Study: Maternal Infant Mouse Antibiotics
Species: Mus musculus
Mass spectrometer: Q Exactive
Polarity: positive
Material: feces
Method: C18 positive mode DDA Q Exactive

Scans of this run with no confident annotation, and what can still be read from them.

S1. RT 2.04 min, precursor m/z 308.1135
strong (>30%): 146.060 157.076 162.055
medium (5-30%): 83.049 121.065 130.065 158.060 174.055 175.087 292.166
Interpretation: Ion C15H18NO6+, likely [M+H]+ of C15H17NO6; structure open. (p = 0.82).
Peaks:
174.055 = C10H8NO2+ (C5H10O4 lost)
162.055 = C9H8NO2+ (C6H10O4 lost)
158.060 = C10H8NO+ (C5H10O5 lost)
146.060 = C9H8NO+ (C6H10O5 lost)
130.065 = C9H8N+ (C6H10O6 lost)
121.065 = C8H9O+ (C7H9NO5 lost)
83.049 = C5H7O+

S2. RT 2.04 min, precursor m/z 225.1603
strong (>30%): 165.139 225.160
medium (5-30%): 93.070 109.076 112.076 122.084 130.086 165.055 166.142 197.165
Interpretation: Best ion formula, uncertain: C12H21N2O2+. (p = 0.53).
Peaks:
225.160 = C12H21N2O2+ precursor
197.165 = C11H21N2O+ (CO lost)
165.139 = C10H17N2+ (C2H4O2 lost)
130.086 = C6H12NO2+ (C6H9N lost)
112.076 = C6H10NO+ (C6H11NO lost)
109.076 = C6H9N2+ (C6H12O2 lost)
93.070 = C7H9+ (C5H12N2O2 lost)

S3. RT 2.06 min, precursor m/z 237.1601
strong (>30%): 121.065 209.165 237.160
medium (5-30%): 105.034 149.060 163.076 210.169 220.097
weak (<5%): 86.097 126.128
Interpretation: Best ion formula, uncertain: C13H21N2O2+. (p = 0.66).
Peaks:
237.160 = C13H21N2O2+ precursor
209.165 = C12H21N2O+ (CO lost)
163.076 = C10H11O2+ (C3H10N2 lost)
149.060 = C9H9O2+ (C4H12N2 lost)
126.128 = C8H16N+ (C5H5NO2 lost)
121.065 = C8H9O+ (C5H12N2O lost)
105.034 = C7H5O+ (C6H16N2O lost)
86.097 = C5H12N+ (C8H9NO2 lost)

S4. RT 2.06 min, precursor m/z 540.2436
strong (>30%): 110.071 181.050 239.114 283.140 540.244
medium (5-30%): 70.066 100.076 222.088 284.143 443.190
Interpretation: Ion C25H35N5NaO7+, likely [M+Na]+ of C25H35N5O7; structure open. (p = 0.88).
Peaks:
540.244 = C25H35N5NaO7+ precursor
443.190 = C20H28N4NaO6+ (C5H7NO lost)
283.140 = C12H19N4O4+
239.114 = C10H15N4O3+
222.088 = C10H12N3O3+
181.050 = C9H9O4+
110.071 = C5H8N3+
100.076 = C5H10NO+
70.066 = C4H8N+
Possible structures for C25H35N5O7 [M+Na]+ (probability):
17% O=C1CCC(C(=O)N2CCCC2C(=O)N2CCCC2C(=O)N2CCCC2C(=O)N2CCCC2C(=O)O)N1 (in silico)
83% something else

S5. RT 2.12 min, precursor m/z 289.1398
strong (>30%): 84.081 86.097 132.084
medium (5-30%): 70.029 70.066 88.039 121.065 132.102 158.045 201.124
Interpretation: Best ion formula, uncertain: C12H21N2O6+. Class: Carboxylic acids and derivatives. (p = 0.53).
Peaks:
201.124 = C9H17N2O3+ (C3H4O3 lost)
158.045 = C6H8NO4+ (C6H13NO2 lost)
132.102 = C6H14NO2+ (C6H7NO4 lost)
121.065 = C8H9O+ (C4H12N2O5 lost)
88.039 = C3H6NO2+
86.097 = C5H12N+
84.081 = C5H10N+
70.066 = C4H8N+
70.029 = C3H4NO+

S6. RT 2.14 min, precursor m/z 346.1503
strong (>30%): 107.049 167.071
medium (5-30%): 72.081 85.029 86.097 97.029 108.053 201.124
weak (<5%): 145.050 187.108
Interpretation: [M+NH4]+ of C15H20O8; a weak lead is Dihydromelilotoside, O=C(O)CCc1ccccc1OC1OC(CO)C(O)C(O)C1O or something close to it. (p = 0.58).
Peaks:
167.071 = C9H11O3+ (C6H13NO5 lost)
145.050 = C6H9O4+
107.049 = C7H7O+
97.029 = C5H5O2+
85.029 = C4H5O2+

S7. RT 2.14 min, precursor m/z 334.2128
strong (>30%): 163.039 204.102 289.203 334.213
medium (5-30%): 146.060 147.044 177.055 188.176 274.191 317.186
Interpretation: Ion C18H28N3O3+, likely [M+H]+ of C18H27N3O3; structure open. (p = 0.77).
Peaks:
334.213 = C18H28N3O3+ precursor
317.186 = C18H25N2O3+ (NH3 lost)
274.191 = C16H24N3O+ (C2H4O2 lost)
204.102 = C12H14NO2+ (C6H14N2O lost)
188.176 = C9H22N3O+ (C9H6O2 lost)
177.055 = C10H9O3+ (C8H19N3 lost)
163.039 = C9H7O3+ (C9H21N3 lost)
147.044 = C9H7O2+ (C9H21N3O lost)
146.060 = C9H8NO+ (C9H20N2O2 lost)
Possible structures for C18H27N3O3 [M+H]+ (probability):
5% CC(=O)NCCCCNCCCNC(=O)C=Cc1ccc(O)cc1 (in silico)
5% CC(=O)NCCCNCCCCNC(=O)C=Cc1ccc(O)cc1 (in silico)
90% something else

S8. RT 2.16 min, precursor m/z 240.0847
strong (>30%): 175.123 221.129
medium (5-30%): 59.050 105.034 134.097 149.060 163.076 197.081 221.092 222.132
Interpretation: Composition C9H15NNaO5+; not identified further. Another ion of the same compound would help confirm this. Some main peaks are unassigned, so the spectrum may be mixed.

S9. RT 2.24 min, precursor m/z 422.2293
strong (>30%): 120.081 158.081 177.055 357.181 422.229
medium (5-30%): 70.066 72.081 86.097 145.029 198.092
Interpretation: Best ion formula, uncertain: C21H32N3O6+. (p = 0.80).
Peaks:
422.229 = C21H32N3O6+ precursor
357.181 = C20H25N2O4+ (CH7NO2 lost)
198.092 = C13H12NO+
177.055 = C10H9O3+
158.081 = C7H12NO3+
145.029 = C9H5O2+
120.081 = C8H10N+
86.097 = C5H12N+
72.081 = C4H10N+
70.066 = C4H8N+

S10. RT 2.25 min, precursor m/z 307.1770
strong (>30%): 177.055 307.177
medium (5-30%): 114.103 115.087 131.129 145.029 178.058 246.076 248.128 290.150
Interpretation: [M+H]+ of C15H22N4O3; probably Feruloyl agmatine, COc1cc(C=CC(=O)NCCCCNC(=N)N)ccc1O or a near isomer. Class: Cinnamic acids and derivatives. (p = 0.89).
Peaks:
307.177 = C15H23N4O3+ precursor
290.150 = C15H20N3O3+ (NH3 lost)
248.128 = C14H18NO3+ (CH5N3 lost)
177.055 = C10H9O3+ (C5H14N4 lost)
145.029 = C9H5O2+ (C6H18N4O lost)
131.129 = C5H15N4+ (C10H8O3 lost)
115.087 = C5H11N2O+ (C10H12N2O2 lost)
114.103 = C5H12N3+ (C10H11NO3 lost)
Possible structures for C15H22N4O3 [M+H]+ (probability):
43% Feruloyl agmatine, COc1cc(C=CC(=O)NCCCCNC(=N)N)ccc1O
57% something else

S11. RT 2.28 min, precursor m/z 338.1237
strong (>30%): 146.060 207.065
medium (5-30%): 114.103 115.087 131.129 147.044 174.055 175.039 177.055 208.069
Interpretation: Ion C16H20NO7+, likely [M+H]+ of C16H19NO7; structure open. (p = 0.76).
Peaks:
207.065 = C11H11O4+ (C5H9NO3 lost)
177.055 = C10H9O3+ (C6H11NO4 lost)
175.039 = C10H7O3+ (C6H13NO4 lost)
174.055 = C10H8NO2+ (C6H12O5 lost)
147.044 = C9H7O2+ (C7H13NO5 lost)
146.060 = C9H8NO+ (C7H12O6 lost)

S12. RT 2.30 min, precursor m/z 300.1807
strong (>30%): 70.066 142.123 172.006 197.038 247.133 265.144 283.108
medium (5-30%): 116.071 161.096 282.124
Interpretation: Best ion formula, uncertain: C15H26NO5+. (p = 0.56).
Peaks:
265.144 = C15H21O4+ (H2O + NH3 lost)
247.133 = C15H19O3+ (2 H2O + NH3 lost)
161.096 = C11H13O+ (C4H13NO4 lost)

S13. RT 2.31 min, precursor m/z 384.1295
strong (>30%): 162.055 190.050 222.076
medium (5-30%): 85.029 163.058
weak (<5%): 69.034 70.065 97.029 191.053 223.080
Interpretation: Ion C17H22NO9+, likely [M+H]+ of C17H21NO9; structure open. (p = 0.78).
Peaks:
222.076 = C11H12NO4+ (C6H10O5 lost)
190.050 = C10H8NO3+ (C7H14O6 lost)
162.055 = C9H8NO2+
97.029 = C5H5O2+
85.029 = C4H5O2+

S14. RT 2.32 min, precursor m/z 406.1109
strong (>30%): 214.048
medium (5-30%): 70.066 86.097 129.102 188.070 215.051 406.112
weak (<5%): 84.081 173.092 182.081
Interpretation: Ion C17H21NNaO9+, likely [M+Na]+ of C17H21NO9; structure open. Another ion of the same compound would help confirm this. (p = 0.74).
Peaks:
406.112 = C17H21NNaO9+ precursor
214.048 = C10H9NNaO3+ (C7H12O6 lost)
188.070 = C11H10NO2+
182.081 = C9H12NO3+
86.097 = C5H12N+
84.081 = C5H10N+
70.066 = C4H8N+

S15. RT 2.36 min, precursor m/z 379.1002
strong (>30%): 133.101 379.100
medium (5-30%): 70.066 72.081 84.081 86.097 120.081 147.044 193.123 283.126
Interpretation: By mass alone: 133.101 C10H13+, 120.081 C8H10N+, 86.097 C5H12N+, 84.081 C5H10N+, 72.081 C4H10N+, 70.066 C4H8N+. Possible markers: 120.081 (phenylalanine immonium), 86.097 (leucine or isoleucine immonium), 84.081 (lysine or pipecolate immonium).
